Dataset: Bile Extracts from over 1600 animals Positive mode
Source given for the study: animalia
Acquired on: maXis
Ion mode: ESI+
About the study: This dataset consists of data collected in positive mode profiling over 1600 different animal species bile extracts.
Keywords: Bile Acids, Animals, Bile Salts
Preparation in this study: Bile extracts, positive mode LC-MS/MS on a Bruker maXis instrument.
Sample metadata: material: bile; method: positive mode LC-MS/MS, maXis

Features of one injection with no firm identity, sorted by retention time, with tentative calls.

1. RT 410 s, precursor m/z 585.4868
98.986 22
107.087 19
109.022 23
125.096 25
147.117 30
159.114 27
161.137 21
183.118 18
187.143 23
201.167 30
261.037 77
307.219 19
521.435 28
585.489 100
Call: Composition C38H65O4+; not identified further. A better scan would help confirm this. Some main peaks are unassigned, so the spectrum may be mixed.

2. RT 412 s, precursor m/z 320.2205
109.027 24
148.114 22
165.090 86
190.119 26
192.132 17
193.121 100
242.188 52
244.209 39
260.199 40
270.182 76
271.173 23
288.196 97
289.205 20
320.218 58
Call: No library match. No confident formula. Mass differences fit CH4O to 288.196.

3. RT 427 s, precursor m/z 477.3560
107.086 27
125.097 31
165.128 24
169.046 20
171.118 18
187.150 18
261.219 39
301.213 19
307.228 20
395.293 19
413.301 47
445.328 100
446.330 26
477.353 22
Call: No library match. No confident formula. Low-mass fragments fit 171.118 C13H15+, 165.128 C11H17O+, 125.097 C8H13O+, 107.086 C8H11+.

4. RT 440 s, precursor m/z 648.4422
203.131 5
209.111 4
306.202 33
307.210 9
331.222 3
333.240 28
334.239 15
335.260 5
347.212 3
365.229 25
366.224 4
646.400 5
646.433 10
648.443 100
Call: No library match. No confident formula.

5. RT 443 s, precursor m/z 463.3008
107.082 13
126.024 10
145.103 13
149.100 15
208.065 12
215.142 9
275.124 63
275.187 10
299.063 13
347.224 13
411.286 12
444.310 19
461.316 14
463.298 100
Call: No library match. No confident formula.

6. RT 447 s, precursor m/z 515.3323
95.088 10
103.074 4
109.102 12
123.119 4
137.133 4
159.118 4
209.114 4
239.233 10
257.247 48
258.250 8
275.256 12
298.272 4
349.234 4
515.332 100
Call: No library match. No confident formula. Low-mass fragments fit 137.133 C10H17+, 109.102 C8H13+.

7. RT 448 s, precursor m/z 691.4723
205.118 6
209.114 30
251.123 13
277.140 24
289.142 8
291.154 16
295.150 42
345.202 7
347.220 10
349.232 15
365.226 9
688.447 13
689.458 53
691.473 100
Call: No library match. Formula candidates: C35H67N2O11+ (100% of fragment height).

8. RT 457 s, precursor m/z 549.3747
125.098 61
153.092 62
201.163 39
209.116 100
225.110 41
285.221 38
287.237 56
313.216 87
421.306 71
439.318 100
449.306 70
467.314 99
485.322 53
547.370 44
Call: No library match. Formula candidates: C30H54NaO7+ (82% of fragment height). Low-mass fragments fit 153.092 C9H13O2+.

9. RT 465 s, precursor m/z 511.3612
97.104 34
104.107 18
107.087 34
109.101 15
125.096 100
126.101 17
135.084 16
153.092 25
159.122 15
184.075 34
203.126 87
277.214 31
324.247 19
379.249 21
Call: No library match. No confident formula. Low-mass fragments fit 109.101 C8H13+, 107.087 C8H11+, 104.107 C5H14NO+. Often a marker: 104.107 (choline); isomers are possible.

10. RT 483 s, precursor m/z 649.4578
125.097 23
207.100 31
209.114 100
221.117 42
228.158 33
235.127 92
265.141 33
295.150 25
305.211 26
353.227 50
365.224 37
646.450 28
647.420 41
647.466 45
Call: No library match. No confident formula. Low-mass fragments fit 125.097 C8H13O+.

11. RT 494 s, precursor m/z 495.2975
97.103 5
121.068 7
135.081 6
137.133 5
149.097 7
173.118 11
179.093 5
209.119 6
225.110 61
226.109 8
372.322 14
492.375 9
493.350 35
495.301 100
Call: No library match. No confident formula. Low-mass fragments fit 173.118 C9H17O3+, 149.097 C10H13O+, 137.133 C10H17+.

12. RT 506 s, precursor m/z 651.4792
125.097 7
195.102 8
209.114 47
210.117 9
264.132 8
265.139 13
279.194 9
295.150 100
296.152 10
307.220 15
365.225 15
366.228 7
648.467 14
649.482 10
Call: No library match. No confident formula. Low-mass fragments fit 125.097 C8H13O+.

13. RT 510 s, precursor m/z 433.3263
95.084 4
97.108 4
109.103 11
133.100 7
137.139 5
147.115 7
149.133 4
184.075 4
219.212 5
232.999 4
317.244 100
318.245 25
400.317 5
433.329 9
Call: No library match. Formula candidates: C22H45N2O6+ (43% of fragment height).

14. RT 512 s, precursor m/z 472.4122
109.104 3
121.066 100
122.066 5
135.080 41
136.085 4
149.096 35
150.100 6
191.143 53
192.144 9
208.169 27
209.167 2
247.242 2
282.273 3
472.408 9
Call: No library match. Formula candidates: C31H54NO2+ (69% of fragment height). Top candidate: [M+H]+ of C31H53NO2. Assuming C31H54NO2+: peaks explained: 208.169 C13H22NO+, 191.143 C13H19O+, 149.096 C10H13O+, 135.080 C9H11O+, 121.066 C8H9O+.

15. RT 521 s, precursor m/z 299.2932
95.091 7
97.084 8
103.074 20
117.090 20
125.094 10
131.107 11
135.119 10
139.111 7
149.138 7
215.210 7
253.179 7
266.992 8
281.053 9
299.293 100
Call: Likely formula C19H38O2 ([M+H]+, ion C19H39O2+).
